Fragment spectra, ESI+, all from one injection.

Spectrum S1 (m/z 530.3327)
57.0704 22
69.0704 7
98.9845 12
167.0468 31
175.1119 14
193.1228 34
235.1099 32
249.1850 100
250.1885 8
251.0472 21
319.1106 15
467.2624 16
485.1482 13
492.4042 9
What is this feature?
Tentative composition C27H48NO9+. (p = 0.59). Observed at 238 s.
Annotated peaks: 467.2624 C25H39O8+ (C2H9NO lost) | 249.1850 C16H25O2+ | 193.1228 C12H17O2+ | 175.1119 C12H15O+ | 69.0704 C5H9+ | 57.0704 C4H9+

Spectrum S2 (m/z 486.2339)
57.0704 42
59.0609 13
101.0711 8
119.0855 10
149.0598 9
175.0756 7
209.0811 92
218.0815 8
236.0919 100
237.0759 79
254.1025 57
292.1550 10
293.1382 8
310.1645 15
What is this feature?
Small ions: 119.0855 C9H11+, 101.0711 C4H9N2O+, 59.0609 C2H7N2+, 57.0704 C4H9+. Tentative formulas, best first: C24H32N5O6+ (100% of fragment height). Observed at 209 s.

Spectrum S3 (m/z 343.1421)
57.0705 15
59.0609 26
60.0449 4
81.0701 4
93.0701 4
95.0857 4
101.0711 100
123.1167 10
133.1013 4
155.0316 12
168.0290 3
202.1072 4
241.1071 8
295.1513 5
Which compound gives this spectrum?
Small ions: 123.1167 C9H15+, 101.0711 C4H9N2O+, 59.0609 C2H7N2+, 57.0705 C4H9+. Observed at 184 s.

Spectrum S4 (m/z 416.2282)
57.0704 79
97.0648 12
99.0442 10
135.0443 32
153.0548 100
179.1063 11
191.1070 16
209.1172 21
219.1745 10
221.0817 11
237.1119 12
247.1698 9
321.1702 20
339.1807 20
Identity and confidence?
Tentative composition C20H34NO8+. (p = 0.80). Observed at 219 s.
Annotated peaks: 339.1807 C18H27O6+ (C2H7NO2 lost) | 321.1702 C18H25O5+ (C2H9NO3 lost) | 247.1698 C16H23O2+ | 237.1119 C13H17O4+ | 221.0817 C12H13O4+ | 219.1745 C15H23O+ | 209.1172 C12H17O3+ | 191.1070 C12H15O2+ | 179.1063 C11H15O2+ | 153.0548 C8H9O3+ | 135.0443 C8H7O2+ | 99.0442 C5H7O2+ | 97.0648 C6H9O+ | 57.0704 C4H9+

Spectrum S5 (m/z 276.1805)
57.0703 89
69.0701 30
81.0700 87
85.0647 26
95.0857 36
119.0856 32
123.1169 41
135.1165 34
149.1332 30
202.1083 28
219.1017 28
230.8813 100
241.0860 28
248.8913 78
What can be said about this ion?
Small ions: 149.1332 C11H17+, 123.1169 C9H15+, 95.0857 C7H11+, 81.0700 C6H9+, 69.0701 C5H9+, 57.0703 C4H9+. Observed at 187 s.

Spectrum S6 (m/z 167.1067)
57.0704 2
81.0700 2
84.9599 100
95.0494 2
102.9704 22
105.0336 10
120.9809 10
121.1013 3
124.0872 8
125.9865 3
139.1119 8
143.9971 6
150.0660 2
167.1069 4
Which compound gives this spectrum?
Composition C10H15O2+; not identified further. Much of the strong signal is not assigned to this ion. Observed at 237 s.

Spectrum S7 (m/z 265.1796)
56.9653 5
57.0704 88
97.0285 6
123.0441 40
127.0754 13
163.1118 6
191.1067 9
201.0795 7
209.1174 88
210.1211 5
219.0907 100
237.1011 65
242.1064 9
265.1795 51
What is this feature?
Ion C16H25O3+, likely [M+H]+ of C16H24O3; structure open. (p = 0.85). Observed at 199 s.
Annotated peaks: 265.1795 precursor | 209.1174 C12H17O3+ (C4H8 lost) | 191.1067 C12H15O2+ (C4H10O lost) | 163.1118 C11H15O+ | 127.0754 C7H11O2+ | 123.0441 C7H7O2+ | 97.0285 C5H5O2+ | 57.0704 C4H9+

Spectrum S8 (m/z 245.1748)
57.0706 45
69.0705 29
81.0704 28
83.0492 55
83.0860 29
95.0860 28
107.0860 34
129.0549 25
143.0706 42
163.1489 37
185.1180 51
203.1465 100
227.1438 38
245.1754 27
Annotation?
Ion C13H25O4+, likely [M+H]+ of C13H24O4; structure open. (p = 0.99). Observed at 206 s.
Annotated peaks: 245.1754 precursor | 185.1180 C10H17O3+ (C3H8O lost) | 163.1489 C12H19+ (CH6O4 lost) | 143.0706 C7H11O3+ | 129.0549 C6H9O3+ | 107.0860 C8H11+ | 95.0860 C7H11+ | 83.0860 C6H11+ | 83.0492 C5H7O+ | 81.0704 C6H9+ | 69.0705 C5H9+ | 57.0706 C4H9+

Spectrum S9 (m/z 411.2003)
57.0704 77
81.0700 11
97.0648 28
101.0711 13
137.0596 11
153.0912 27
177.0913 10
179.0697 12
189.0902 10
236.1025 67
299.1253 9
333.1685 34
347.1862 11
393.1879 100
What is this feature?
Tentative formulas, best first: C20H26F3N4O2+ (100% of fragment height); C19H32NaO8+ (92% of fragment height); C20H28N4NaO4+ (100% of fragment height). The first would be C20H25F3N4O2 as [M+H]+. If C20H26F3N4O2+: assigned ions: 393.1879 C20H24F3N4O+, 347.1862 C18H24FN4O2+, 177.0913 C11H13O2+, 153.0912 C9H13O2+, 137.0596 C8H9O2+, 101.0711 C4H9N2O+, 97.0648 C6H9O+, 81.0700 C6H9+, 57.0704 C4H9+. Observed at 226 s.

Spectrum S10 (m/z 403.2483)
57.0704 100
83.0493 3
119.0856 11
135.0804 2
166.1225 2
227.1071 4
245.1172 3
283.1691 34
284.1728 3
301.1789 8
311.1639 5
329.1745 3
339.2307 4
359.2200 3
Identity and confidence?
Ion C24H35O5+, likely [M+H]+ of C24H34O5; structure open. (p = 0.73). Observed at 246 s.
Annotated peaks: 301.1789 C19H25O3+ | 283.1691 C19H23O2+ | 227.1071 C15H15O2+ | 119.0856 C9H11+ | 57.0704 C4H9+

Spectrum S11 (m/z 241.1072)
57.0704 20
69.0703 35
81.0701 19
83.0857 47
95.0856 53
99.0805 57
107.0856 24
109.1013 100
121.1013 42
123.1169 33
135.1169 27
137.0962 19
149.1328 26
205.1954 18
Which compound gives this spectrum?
Ion C12H17O5+, likely [M+H]+ of C12H16O5; structure open. (p = 0.85). Observed at 195 s.
Annotated peaks: 137.0962 C9H13O+ | 135.1169 C10H15+ | 123.1169 C9H15+ | 121.1013 C9H13+ | 109.1013 C8H13+ | 107.0856 C8H11+ | 99.0805 C6H11O+ | 95.0856 C7H11+ | 83.0857 C6H11+ | 81.0701 C6H9+ | 69.0703 C5H9+ | 57.0704 C4H9+

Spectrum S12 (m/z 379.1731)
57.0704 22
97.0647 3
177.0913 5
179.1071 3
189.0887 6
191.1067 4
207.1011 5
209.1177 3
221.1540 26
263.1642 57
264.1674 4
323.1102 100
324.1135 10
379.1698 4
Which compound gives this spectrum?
Mass differences fit C4H8 to 323.1102. Small ions: 57.0704 C4H9+. Observed at 230 s.

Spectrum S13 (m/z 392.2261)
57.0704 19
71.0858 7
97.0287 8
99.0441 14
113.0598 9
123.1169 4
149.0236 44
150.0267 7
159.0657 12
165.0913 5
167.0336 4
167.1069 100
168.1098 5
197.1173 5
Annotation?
Tentative composition C22H34NO3S+. This spectrum alone may not be enough to confirm it. (p = 0.64). Observed at 207 s.
Annotated peaks: 197.1173 C11H17O3+ | 167.1069 C10H15O2+ | 165.0913 C10H13O2+ | 149.0236 C8H5O3+ | 123.1169 C9H15+ | 113.0598 C6H9O2+ | 99.0441 C5H7O2+ | 97.0287 C5H5O2+ | 71.0858 C5H11+ | 57.0704 C4H9+

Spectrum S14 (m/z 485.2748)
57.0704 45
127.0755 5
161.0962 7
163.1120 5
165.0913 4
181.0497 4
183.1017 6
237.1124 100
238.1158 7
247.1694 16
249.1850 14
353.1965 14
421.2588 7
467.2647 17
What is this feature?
Mass differences fit H2O to 467.2647. Tentative formulas, best first: C25H41O9+ (96% of fragment height). If C25H41O9+: fragments: 467.2647 C25H39O8+, 421.2588 C24H37O6+, 353.1965 C19H29O6+, 249.1850 C16H25O2+, 247.1694 C16H23O2+, 237.1124 C13H17O4+, 183.1017 C10H15O3+, 181.0497 C9H9O4+, 165.0913 C10H13O2+, 163.1120 C11H15O+, 161.0962 C11H13O+, 127.0755 C7H11O2+, 57.0704 C4H9+. Observed at 243 s.

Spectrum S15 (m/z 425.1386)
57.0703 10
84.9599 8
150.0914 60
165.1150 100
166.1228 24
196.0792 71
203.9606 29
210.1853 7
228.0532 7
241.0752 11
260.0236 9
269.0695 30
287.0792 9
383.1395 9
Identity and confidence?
Small ions: 57.0703 C4H9+. Tentative formulas, best first: C19H25N2O7S+ (93% of fragment height). Observed at 216 s.

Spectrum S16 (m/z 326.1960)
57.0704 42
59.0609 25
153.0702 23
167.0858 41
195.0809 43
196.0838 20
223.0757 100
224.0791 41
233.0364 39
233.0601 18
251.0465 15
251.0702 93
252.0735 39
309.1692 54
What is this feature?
Ion C17H28NO5+, likely [M+NH4]+ of C17H24O5; structure open. Much of the strong signal is not assigned to this ion. Observed at 260 s.

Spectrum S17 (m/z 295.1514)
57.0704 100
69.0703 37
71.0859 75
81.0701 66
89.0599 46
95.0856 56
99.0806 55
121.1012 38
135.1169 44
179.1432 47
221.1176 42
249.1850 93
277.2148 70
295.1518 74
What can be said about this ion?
Tentative composition C14H24NaO5+. Another ion of the same compound would help confirm this. (p = 0.86). Observed at 246 s.
Annotated peaks: 295.1518 precursor | 221.1176 C13H17O3+ (CH7NaO2 lost) | 179.1432 C12H19O+ | 135.1169 C10H15+ | 121.1012 C9H13+ | 99.0806 C6H11O+ | 95.0856 C7H11+ | 89.0599 C4H9O2+ | 81.0701 C6H9+ | 71.0859 C5H11+ | 69.0703 C5H9+ | 57.0704 C4H9+

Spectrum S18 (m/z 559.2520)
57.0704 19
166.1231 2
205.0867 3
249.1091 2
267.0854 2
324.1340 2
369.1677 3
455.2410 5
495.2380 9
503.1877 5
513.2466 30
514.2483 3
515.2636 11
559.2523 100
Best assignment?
Ion C28H40NaO10+, likely [M+Na]+ of C28H40O10; structure open. Another ion of the same compound would help confirm this. (p = 0.80). Observed at 262 s.
Annotated peaks: 559.2523 precursor | 515.2636 C27H40NaO8+ (CO2 lost) | 513.2466 C27H38NaO8+ (CH2O2 lost) | 503.1877 C24H32NaO10+ (C4H8 lost) | 495.2380 C27H36NaO7+ (CH2O2 + H2O lost) | 249.1091 C12H18NaO4+ | 205.0867 C12H13O3+ | 57.0704 C4H9+

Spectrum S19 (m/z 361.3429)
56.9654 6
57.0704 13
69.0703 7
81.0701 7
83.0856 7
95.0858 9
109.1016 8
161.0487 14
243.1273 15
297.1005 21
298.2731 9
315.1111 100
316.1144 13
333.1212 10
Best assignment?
Small ions: 109.1016 C8H13+, 95.0858 C7H11+, 83.0856 C6H11+, 81.0701 C6H9+, 69.0703 C5H9+, 57.0704 C4H9+. Observed at 222 s.

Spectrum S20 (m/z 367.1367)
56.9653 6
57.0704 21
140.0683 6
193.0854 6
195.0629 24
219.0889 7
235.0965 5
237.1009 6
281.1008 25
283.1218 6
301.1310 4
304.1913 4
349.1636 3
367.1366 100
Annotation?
Tentative composition C16H24NaO8+. (p = 0.69). Observed at 198 s.
Annotated peaks: 367.1366 precursor | 235.0965 C13H15O4+ | 195.0629 C8H12NaO4+ | 193.0854 C11H13O3+ | 57.0704 C4H9+

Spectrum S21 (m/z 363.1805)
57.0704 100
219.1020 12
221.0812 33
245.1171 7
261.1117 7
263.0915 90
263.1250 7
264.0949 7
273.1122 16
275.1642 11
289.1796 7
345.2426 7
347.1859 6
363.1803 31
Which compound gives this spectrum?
Ion C20H27O6+, likely [M+H]+ of C20H26O6; structure open. (p = 0.86). Observed at 237 s.
Annotated peaks: 363.1803 precursor | 289.1796 C18H25O3+ (C2H2O3 lost) | 275.1642 C17H23O3+ (C3H4O3 lost) | 273.1122 C16H17O4+ (C4H10O2 lost) | 263.0915 C14H15O5+ | 261.1117 C15H17O4+ | 245.1171 C15H17O3+ | 221.0812 C12H13O4+ | 219.1020 C13H15O3+ | 57.0704 C4H9+

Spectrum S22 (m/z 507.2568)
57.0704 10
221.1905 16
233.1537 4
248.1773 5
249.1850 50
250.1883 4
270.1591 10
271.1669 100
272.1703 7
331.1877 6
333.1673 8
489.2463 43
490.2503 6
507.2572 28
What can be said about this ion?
Tentative composition C25H40NaO9+. Another ion of the same compound would help confirm this. (p = 0.73). Observed at 241 s.
Annotated peaks: 507.2572 precursor | 489.2463 C25H38NaO8+ (H2O lost) | 333.1673 C17H26NaO5+ | 331.1877 C18H28NaO4+ | 271.1669 C16H24NaO2+ | 249.1850 C16H25O2+ | 221.1905 C15H25O+ | 57.0704 C4H9+

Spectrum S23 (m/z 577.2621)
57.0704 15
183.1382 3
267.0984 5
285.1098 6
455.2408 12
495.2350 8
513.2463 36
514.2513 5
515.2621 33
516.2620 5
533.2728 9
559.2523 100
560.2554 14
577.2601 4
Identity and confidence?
Ion C28H42NaO11+, likely [M+Na]+ of C28H42O11; structure open. (p = 0.85). Observed at 234 s.
Annotated peaks: 577.2601 precursor | 559.2523 C28H40NaO10+ (H2O lost) | 533.2728 C27H42NaO9+ (CO2 lost) | 515.2621 C27H40NaO8+ (CH2O3 lost) | 513.2463 C27H38NaO8+ (CH2O2 + H2O lost) | 285.1098 C15H18NaO4+ | 267.0984 C15H16NaO3+ | 57.0704 C4H9+

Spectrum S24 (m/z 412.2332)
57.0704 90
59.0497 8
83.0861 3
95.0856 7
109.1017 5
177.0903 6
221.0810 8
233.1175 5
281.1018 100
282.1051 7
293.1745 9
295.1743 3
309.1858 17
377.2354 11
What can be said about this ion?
Tentative composition C21H34NO7+. (p = 0.59). Observed at 264 s.
Annotated peaks: 293.1745 C17H25O4+ | 281.1018 C14H17O6+ | 233.1175 C14H17O3+ | 221.0810 C12H13O4+ | 177.0903 C11H13O2+ | 109.1017 C8H13+ | 95.0856 C7H11+ | 59.0497 C3H7O+ | 57.0704 C4H9+

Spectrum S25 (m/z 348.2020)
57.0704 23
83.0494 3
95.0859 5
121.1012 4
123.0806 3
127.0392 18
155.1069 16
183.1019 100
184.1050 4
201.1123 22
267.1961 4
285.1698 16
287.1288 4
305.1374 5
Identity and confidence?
Tentative formulas, best first: C16H30NO7+ (84% of fragment height). The first would be C16H26O7 as [M+NH4]+. If C16H30NO7+: main product ions: 285.1698 C15H25O5+, 201.1123 C10H17O4+, 183.1019 C10H15O3+, 155.1069 C9H15O2+, 127.0392 C6H7O3+, 95.0859 C7H11+, 57.0704 C4H9+. Observed at 194 s.

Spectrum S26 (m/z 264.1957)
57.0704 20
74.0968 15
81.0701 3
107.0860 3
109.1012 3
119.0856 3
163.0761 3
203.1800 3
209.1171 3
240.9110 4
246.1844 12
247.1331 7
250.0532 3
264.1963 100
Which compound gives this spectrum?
Ion C16H26NO2+, likely [M+H]+ of C16H25NO2; structure open. (p = 0.83). Observed at 191 s.
Annotated peaks: 264.1963 precursor | 246.1844 C16H24NO+ (H2O lost) | 203.1800 C15H23+ (CH3NO2 lost) | 163.0761 C10H11O2+ | 119.0856 C9H11+ | 109.1012 C8H13+ | 107.0860 C8H11+ | 81.0701 C6H9+ | 74.0968 C4H12N+ | 57.0704 C4H9+

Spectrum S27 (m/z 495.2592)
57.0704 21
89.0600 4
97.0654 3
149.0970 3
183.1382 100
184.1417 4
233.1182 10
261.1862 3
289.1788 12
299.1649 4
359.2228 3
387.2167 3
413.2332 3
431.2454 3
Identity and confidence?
Tentative formulas, best first: C26H39O9+ (84% of fragment height). If C26H39O9+: assigned ions: 289.1788 C18H25O3+, 233.1182 C14H17O3+, 183.1382 C11H19O2+, 57.0704 C4H9+. Observed at 206 s.

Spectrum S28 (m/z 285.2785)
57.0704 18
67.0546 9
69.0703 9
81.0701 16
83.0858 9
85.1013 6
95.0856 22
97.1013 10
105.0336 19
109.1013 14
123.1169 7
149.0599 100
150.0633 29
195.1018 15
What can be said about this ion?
Ion C18H37O2+, likely [M+H]+ of C18H36O2; structure open. Observed at 246 s.

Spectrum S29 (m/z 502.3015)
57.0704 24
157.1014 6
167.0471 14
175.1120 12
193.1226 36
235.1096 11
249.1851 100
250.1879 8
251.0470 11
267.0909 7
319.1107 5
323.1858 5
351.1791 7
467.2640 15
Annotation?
Ion C25H44NO9+, likely [M+NH4]+ of C25H40O9; structure open. A better scan would help confirm this. (p = 0.89). Observed at 238 s.
Annotated peaks: 467.2640 C25H39O8+ (H2O + NH3 lost) | 323.1858 C18H27O5+ | 249.1851 C16H25O2+ | 193.1226 C12H17O2+ | 175.1120 C12H15O+ | 157.1014 C12H13+ | 57.0704 C4H9+

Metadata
Source given for the study: environmental samples
Mass spectrometer: Q Exactive
Preparation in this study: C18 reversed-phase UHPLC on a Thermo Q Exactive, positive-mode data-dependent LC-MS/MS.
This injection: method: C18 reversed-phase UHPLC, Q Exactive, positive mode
Project: EMP 500 Metabolomics
